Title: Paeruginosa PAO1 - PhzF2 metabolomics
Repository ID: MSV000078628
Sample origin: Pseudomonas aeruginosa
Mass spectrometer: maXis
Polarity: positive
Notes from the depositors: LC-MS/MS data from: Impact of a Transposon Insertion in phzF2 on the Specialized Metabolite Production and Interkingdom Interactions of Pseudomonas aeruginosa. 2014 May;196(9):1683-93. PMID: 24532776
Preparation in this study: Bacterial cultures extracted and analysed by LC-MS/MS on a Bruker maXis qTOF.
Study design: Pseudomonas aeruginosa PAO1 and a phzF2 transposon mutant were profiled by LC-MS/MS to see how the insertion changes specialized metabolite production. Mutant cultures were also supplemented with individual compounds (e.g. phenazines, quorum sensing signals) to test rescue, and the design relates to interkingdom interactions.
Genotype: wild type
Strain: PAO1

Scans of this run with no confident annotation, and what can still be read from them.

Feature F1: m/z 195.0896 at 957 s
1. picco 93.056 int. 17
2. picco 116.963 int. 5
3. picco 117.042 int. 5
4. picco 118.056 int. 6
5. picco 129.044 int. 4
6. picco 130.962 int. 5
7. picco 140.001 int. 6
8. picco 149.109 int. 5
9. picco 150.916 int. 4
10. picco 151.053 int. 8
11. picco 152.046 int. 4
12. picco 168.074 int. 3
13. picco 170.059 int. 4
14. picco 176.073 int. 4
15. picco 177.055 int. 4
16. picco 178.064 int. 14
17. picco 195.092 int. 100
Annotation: Mass differences fit C6H6 to 117.042. Formula candidates: C11H12N2Na+, score 0.10.

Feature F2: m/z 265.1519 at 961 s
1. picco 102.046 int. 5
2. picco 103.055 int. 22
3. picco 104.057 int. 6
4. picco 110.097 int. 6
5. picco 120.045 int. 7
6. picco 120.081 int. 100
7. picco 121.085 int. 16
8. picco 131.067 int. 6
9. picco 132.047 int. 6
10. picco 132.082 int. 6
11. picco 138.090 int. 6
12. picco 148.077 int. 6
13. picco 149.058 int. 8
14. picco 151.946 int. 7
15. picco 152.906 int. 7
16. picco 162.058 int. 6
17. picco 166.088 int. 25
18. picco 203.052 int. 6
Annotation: Fragments with one fitting formula: 110.097 C7H12N+.

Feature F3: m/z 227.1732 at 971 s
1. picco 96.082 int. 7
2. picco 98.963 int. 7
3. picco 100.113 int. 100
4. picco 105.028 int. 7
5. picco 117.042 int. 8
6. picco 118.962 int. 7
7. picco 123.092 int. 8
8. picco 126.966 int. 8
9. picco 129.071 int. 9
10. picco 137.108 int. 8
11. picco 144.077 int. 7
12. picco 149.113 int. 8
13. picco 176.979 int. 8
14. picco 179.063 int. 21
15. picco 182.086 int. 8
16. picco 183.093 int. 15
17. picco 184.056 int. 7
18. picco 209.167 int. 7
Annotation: Fragments with one fitting formula: 100.113 C6H14N+.

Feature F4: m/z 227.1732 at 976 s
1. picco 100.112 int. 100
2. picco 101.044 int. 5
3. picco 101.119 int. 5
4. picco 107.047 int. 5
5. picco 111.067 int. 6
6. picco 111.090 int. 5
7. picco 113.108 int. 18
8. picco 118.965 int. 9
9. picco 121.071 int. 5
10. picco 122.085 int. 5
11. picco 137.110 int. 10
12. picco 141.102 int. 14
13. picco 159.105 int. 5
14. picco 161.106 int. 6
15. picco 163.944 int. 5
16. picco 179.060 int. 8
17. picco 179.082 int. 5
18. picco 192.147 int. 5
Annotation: Fragments with one fitting formula: 100.112 C6H14N+.

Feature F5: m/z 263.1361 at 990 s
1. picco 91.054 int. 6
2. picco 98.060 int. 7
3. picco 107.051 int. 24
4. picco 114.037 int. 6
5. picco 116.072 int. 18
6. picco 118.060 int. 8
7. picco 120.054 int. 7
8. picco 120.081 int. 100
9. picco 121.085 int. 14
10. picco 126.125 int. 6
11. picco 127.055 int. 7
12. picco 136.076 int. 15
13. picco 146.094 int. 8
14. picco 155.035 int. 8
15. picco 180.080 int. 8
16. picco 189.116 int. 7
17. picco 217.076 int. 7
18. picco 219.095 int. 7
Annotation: Fragments with one fitting formula: 120.081 C8H10N+, 116.072 C5H10NO2+.

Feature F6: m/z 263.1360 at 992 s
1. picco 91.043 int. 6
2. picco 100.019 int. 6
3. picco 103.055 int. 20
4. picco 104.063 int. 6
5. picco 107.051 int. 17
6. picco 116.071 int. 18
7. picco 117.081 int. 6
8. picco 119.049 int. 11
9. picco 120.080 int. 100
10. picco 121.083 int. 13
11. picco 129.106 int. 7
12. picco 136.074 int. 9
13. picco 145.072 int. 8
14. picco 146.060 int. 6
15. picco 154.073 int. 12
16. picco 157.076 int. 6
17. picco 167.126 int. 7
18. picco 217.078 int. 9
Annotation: Fragments with one fitting formula: 116.071 C5H10NO2+.

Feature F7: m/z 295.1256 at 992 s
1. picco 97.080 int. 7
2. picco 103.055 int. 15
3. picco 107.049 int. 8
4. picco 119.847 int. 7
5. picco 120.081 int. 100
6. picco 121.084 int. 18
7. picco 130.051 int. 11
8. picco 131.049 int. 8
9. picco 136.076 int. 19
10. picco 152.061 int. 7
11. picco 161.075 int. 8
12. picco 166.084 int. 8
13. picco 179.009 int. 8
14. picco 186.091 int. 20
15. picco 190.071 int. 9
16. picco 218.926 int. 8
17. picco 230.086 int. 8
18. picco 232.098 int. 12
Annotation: Fragments with one fitting formula: 103.055 C8H7+.

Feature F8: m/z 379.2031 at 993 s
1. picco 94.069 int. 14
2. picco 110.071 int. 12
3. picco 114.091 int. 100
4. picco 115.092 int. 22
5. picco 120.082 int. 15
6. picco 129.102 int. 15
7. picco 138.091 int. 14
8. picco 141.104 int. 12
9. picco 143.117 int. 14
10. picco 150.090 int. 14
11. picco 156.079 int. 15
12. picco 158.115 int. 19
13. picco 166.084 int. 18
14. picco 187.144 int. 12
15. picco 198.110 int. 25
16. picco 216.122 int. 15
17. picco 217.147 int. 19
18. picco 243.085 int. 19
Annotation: Mass differences fit C6H10O5 to 217.147.

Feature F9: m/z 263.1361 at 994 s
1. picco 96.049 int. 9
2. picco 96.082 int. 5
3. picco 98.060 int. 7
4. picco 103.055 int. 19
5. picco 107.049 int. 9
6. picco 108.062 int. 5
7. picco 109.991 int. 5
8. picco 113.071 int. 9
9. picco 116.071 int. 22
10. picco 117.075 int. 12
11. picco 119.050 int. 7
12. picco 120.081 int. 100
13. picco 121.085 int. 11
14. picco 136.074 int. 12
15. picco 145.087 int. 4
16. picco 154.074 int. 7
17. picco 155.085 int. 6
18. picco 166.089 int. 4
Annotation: Mass differences fit C6H10O4 to 117.075. Fragments with one fitting formula: 120.081 C8H10N+, 116.071 C5H10NO2+, 113.071 C5H9N2O+.

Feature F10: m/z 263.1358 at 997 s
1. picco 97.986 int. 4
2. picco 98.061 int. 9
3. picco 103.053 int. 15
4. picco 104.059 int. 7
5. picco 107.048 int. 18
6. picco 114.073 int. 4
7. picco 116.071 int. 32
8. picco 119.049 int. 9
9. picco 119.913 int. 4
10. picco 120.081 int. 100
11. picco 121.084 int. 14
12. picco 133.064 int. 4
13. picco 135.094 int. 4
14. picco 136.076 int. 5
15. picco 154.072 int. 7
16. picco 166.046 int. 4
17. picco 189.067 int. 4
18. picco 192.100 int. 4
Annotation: Fragments with one fitting formula: 116.071 C5H10NO2+. Formula candidates: C9H19N4O5+, score 0.17.

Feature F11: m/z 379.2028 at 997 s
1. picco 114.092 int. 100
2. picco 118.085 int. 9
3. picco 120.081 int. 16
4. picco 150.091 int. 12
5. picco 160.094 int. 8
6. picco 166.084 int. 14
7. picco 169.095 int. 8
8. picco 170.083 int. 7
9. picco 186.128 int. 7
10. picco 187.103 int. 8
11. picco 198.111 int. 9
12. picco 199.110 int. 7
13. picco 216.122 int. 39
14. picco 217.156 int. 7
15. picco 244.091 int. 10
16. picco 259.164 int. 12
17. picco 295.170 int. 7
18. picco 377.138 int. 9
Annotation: Fragments with one fitting formula: 120.081 C8H10N+.

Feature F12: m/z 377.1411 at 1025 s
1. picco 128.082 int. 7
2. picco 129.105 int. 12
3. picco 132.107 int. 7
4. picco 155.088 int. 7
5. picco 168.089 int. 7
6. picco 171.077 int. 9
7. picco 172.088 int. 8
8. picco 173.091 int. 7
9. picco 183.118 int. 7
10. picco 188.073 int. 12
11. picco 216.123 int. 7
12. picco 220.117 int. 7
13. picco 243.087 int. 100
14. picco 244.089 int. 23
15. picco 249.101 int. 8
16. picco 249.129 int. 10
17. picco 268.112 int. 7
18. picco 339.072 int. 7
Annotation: Not annotated.

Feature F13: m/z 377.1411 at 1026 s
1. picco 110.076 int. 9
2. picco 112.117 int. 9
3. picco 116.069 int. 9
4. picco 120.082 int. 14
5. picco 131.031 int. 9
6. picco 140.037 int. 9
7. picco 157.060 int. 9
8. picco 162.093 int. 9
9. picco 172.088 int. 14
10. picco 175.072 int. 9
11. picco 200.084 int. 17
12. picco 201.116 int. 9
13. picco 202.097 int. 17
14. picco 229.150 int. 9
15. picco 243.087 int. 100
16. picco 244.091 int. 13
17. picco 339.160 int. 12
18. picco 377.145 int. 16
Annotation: Fragments with one fitting formula: 120.082 C8H10N+.

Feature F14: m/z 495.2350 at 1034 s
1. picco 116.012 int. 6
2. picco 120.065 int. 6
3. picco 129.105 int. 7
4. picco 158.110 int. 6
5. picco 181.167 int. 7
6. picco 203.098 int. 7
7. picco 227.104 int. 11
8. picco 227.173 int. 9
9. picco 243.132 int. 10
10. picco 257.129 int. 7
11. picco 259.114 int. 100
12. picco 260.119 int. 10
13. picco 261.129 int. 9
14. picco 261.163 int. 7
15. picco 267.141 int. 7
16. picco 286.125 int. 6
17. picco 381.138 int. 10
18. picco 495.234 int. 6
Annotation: Fragments with one fitting formula: 120.065 C4H10NO3+.

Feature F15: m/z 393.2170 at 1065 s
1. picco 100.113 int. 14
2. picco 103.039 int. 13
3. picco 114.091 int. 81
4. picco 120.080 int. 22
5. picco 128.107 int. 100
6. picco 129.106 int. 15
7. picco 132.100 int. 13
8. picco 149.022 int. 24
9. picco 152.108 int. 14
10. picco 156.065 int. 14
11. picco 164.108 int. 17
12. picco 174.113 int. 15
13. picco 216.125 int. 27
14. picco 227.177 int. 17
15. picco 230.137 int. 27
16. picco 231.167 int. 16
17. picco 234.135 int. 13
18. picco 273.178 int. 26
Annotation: Fragments with one fitting formula: 103.039 C4H7O3+, 100.113 C6H14N+.

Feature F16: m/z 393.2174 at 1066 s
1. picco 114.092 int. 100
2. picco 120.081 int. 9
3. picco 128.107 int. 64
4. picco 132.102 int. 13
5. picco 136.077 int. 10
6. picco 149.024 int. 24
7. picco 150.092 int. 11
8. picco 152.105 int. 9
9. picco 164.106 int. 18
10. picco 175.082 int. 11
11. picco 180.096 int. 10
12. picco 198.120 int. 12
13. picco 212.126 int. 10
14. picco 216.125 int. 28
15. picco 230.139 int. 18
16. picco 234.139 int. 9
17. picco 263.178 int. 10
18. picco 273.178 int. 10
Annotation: Fragments with one fitting formula: 120.081 C8H10N+.

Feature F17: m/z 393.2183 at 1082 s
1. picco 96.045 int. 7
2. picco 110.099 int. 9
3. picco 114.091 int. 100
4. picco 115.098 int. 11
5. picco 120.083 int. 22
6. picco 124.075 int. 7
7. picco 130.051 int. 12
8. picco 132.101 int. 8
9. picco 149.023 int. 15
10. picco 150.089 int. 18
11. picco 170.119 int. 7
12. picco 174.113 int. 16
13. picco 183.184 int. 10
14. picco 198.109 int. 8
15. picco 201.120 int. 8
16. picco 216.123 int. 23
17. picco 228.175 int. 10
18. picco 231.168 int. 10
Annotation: Fragments with one fitting formula: 170.119 C9H16NO2+.

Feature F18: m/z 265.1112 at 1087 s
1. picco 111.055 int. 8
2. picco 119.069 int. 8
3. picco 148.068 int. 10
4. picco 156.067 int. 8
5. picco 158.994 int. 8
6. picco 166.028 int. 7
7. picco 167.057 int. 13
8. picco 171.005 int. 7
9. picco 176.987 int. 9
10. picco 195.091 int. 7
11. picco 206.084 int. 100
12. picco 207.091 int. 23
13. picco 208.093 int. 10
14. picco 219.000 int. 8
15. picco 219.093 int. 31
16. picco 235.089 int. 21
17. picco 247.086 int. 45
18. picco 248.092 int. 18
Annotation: Ion formula probably C11H21O5S+. The call may need more than this one scan. Some main peaks are unassigned, so the spectrum may be mixed.

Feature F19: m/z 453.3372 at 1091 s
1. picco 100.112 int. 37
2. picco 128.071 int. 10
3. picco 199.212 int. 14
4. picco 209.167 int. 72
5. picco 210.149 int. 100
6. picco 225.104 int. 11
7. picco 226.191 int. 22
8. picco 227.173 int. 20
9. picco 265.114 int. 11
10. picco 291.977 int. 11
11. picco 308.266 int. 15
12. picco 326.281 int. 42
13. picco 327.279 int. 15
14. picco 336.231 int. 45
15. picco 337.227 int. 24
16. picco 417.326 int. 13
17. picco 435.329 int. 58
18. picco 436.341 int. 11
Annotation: Fragments with one fitting formula: 100.112 C6H14N+.

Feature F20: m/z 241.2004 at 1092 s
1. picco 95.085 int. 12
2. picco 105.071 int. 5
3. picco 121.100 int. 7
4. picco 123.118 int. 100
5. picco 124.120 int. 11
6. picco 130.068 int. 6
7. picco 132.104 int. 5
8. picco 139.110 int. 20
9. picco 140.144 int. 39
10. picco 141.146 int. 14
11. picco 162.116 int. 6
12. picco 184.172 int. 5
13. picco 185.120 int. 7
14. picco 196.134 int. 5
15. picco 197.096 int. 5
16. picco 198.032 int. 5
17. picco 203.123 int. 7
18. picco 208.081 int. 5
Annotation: Fragments with one fitting formula: 123.118 C9H15+.

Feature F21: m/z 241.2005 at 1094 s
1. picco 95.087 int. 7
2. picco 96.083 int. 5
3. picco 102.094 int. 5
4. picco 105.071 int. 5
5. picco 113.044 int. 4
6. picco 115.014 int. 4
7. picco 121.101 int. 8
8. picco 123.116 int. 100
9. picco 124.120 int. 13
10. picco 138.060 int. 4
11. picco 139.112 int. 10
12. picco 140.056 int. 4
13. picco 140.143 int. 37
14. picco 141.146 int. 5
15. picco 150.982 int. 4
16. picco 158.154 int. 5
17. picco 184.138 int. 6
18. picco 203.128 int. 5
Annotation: Fragments with one fitting formula: 140.143 C9H18N+, 95.087 C7H11+.

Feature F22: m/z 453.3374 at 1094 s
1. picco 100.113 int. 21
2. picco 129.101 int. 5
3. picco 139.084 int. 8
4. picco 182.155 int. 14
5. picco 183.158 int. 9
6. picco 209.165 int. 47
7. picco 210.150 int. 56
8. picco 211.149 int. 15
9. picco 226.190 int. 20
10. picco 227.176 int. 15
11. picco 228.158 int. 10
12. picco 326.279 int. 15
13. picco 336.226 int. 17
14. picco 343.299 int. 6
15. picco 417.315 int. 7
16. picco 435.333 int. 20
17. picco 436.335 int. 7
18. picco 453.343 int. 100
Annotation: Mass differences fit 2 H2O to 417.315. Fragments with one fitting formula: 100.113 C6H14N+.

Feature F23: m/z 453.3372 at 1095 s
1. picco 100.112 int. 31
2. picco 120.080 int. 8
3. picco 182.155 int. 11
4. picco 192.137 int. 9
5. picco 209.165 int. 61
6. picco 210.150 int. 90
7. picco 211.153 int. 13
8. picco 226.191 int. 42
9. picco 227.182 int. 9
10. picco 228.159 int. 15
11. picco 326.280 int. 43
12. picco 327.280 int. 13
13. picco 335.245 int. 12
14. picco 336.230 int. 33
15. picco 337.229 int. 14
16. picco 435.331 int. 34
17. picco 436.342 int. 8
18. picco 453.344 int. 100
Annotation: Fragments with one fitting formula: 100.112 C6H14N+.

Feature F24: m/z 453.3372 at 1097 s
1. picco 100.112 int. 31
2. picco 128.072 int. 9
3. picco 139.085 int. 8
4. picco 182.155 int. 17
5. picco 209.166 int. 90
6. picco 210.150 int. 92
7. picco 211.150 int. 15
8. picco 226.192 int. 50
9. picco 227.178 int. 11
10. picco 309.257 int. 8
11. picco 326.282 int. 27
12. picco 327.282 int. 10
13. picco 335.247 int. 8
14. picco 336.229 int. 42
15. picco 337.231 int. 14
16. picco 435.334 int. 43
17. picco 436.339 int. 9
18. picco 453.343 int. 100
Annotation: Fragments with one fitting formula: 100.112 C6H14N+. Formula candidates: C25H45N2O5+, score 0.11.

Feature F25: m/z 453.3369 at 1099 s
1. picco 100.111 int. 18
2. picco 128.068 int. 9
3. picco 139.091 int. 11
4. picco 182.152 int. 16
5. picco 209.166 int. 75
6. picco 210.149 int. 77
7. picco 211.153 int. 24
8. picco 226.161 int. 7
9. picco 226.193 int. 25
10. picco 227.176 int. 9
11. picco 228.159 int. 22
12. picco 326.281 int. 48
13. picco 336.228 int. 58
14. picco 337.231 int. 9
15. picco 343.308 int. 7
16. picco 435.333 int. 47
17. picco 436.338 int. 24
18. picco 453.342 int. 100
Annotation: Fragments with one fitting formula: 100.111 C6H14N+.
